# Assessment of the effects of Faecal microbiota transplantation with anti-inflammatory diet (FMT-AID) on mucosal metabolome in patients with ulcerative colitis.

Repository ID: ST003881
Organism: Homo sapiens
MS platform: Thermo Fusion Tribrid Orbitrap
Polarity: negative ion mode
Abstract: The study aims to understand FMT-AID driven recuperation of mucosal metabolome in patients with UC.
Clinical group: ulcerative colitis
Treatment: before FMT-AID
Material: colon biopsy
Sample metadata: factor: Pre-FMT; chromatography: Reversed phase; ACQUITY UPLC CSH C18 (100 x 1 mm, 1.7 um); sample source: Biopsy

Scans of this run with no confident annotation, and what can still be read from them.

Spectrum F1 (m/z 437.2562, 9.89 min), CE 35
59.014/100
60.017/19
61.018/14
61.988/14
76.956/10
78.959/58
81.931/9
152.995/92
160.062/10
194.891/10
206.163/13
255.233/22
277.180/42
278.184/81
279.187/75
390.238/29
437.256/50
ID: Unassigned.

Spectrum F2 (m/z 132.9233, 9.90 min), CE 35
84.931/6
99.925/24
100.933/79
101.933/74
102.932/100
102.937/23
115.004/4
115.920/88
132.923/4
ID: Reads as inorganic or metal-containing ion. Confidence 0.80.

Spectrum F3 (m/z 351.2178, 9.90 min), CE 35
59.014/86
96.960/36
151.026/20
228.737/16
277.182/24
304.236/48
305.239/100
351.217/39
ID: Composition C20H31O5-; not identified further. A better scan would help confirm this. Much of the strong signal is not assigned to this ion.

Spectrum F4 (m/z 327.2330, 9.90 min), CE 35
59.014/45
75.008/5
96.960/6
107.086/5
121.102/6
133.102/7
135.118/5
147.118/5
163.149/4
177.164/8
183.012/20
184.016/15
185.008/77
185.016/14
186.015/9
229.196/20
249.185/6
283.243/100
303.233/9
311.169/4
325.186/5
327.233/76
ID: C22H31O2-; most likely C22H32O2 as [M-H]-. No structure assigned. Likely class: Fatty Acyls. Confidence 0.97.
Peak formulas, by exact mass: 327.233: C22H31O2- precursor | 283.243: C21H31- (CO2 lost) | 249.185: C16H25O2- (C6H6 lost) | 229.196: C17H25- (C5H6O2 lost) | 177.164: C13H21- (C9H10O2 lost) | 163.149: C12H19- (C10H12O2 lost) | 147.118: C11H15- (C11H16O2 lost) | 135.118: C10H15- (C12H16O2 lost) | 133.102: C10H13- (C12H18O2 lost) | 121.102: C9H13- | 107.086: C8H11- | 59.014: C2H3O2-

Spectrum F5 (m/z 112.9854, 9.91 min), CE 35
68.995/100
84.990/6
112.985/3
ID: [M-H]- of C2HF3O2; best candidate, uncertain: Trifluoroacetic acid, O=C(O)C(F)(F)F. Confidence 0.51.
Structure candidates for C2HF3O2 [M-H]-, most likely first: Trifluoroacetic acid, O=C(O)C(F)(F)F: 0.51 | none of these: 0.49
Peak formulas, by exact mass: 112.985: C2F3O2- precursor | 84.990: CF3O- (CO lost) | 68.995: CF3- (CO2 lost)

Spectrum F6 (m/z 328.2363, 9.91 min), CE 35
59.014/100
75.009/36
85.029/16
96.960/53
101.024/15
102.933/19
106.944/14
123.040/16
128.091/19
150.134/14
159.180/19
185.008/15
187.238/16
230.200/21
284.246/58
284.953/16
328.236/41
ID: Composition C22H31O2-; not identified further. The selected precursor is its M+1 isotope peak.

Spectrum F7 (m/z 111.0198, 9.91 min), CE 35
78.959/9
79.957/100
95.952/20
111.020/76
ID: Reads as inorganic or metal-containing ion. Confidence 0.80.

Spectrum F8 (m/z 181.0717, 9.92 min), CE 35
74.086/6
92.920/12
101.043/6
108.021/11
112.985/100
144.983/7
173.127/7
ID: Ion formula probably C6H13O6-. A better scan would help confirm this. Much of the strong signal is not assigned to this ion.

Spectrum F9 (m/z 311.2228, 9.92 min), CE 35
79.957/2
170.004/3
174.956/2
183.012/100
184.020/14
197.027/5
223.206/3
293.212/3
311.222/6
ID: Composition C18H31O4-; not identified further. The spectrum may be mixed.

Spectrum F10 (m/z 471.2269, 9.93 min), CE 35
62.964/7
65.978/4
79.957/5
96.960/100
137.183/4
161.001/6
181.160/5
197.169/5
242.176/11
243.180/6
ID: Composition C23H36ClN2O6-; not identified further. A better scan would help confirm this. The spectrum may be mixed.

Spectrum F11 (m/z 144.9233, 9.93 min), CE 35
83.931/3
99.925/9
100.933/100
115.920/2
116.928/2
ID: Reads as inorganic or metal-containing ion. Confidence 0.80.

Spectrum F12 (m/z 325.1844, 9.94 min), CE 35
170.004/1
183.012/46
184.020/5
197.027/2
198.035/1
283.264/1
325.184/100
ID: Tentatively 4-dodecan-6-ylbenzenesulfonic acid, CCCCCCC(CCCCC)c1ccc(S(=O)(=O)O)cc1 or a related isomer (C18H30O3S, [M-H]-). Likely class: Benzene and substituted derivatives. Confidence 0.52.
Structure candidates for C18H30O3S [M-H]-, most likely first: 4-dodecan-3-ylbenzenesulfonic acid, CCCCCCCCCC(CC)c1ccc(S(=O)(=O)O)cc1: 0.30 | 4-dodecan-2-ylbenzenesulfonic acid, CCCCCCCCCCC(C)c1ccc(S(=O)(=O)O)cc1: 0.09 | 4-dodecan-6-ylbenzenesulfonic acid, CCCCCCC(CCCCC)c1ccc(S(=O)(=O)O)cc1: 0.03 | 4-(4,6,8-trimethylnonan-3-yl)benzenesulfonic acid, CCC(c1ccc(S(=O)(=O)O)cc1)C(C)CC(C)CC(C)C: 0.03 | none of these: 0.55
Peak formulas, by exact mass: 325.184: C18H29O3S- precursor | 197.027: C9H9O3S- (C9H20 lost) | 184.020: C8H8O3S-• | 183.012: C8H7O3S- (C10H22 lost)

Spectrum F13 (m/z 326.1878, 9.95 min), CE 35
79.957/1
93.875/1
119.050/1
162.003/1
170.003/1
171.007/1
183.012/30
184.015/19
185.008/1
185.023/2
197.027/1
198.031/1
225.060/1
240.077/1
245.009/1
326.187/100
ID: C18H29O3S-; most likely C18H30O3S as [M-H]-. No structure assigned. Likely class: Benzene and substituted derivatives. The selected precursor is its M+1 isotope peak. Confidence 0.93.

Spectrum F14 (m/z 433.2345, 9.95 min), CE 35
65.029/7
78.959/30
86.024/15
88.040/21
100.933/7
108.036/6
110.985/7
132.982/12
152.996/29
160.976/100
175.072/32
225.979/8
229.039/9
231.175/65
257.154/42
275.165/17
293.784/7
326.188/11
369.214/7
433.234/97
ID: Ion formula probably C23H33N2O6-. A better scan would help confirm this. Confidence 0.83.
Peak formulas, by exact mass: 433.234: C23H33N2O6- precursor | 326.188: C21H26O3-• | 275.165: C17H23O3- (C6H10N2O3 lost) | 257.154: C17H21O2- (C6H12N2O4 lost) | 231.175: C16H23O- | 175.072: C6H11N2O4- | 88.040: C3H6NO2- | 86.024: C3H4NO2-

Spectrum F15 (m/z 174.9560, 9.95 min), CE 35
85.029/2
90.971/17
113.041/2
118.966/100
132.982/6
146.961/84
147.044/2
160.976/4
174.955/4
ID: Reads as calcium adduct ion (CaC3H3O6-). Confidence 0.89.

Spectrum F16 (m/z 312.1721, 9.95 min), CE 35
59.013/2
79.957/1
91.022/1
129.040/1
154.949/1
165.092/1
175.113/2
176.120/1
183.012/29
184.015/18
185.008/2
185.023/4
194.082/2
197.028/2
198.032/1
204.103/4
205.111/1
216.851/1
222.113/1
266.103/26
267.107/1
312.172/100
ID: Composition C17H27O3S-; not identified further. The selected precursor is its M+1 isotope peak.

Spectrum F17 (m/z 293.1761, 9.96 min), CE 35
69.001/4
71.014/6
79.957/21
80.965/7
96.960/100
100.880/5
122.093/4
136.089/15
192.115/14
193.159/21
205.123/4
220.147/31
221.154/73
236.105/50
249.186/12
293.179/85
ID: Neutral losses: CO2 to 249.186.

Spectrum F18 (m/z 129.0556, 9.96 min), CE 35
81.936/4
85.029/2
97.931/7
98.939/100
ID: Ion formula probably C6H9O3-. May be an in-source fragment. Much of the strong signal is not assigned to this ion.

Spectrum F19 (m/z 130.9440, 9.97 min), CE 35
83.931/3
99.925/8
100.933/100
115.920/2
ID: Reads as inorganic or metal-containing ion. Confidence 0.80.

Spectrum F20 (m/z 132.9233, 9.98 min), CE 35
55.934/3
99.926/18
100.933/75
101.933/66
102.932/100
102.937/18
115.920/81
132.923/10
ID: Reads as inorganic or metal-containing ion. Confidence 0.80.

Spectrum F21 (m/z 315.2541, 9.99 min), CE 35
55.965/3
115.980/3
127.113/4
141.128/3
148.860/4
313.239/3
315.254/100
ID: Tentatively 9,10-Dihydroxystearic acid, CCCCCCCCC(O)C(O)CCCCCCCC(=O)O or a related isomer (C18H36O4, [M-H]-).

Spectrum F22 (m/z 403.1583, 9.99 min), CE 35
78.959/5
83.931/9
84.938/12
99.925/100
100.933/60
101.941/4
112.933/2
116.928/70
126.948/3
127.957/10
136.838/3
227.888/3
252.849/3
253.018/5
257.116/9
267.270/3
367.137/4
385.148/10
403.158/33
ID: Reads as iron adduct ion (FeC18H34NO3Cl-). Confidence 0.53.
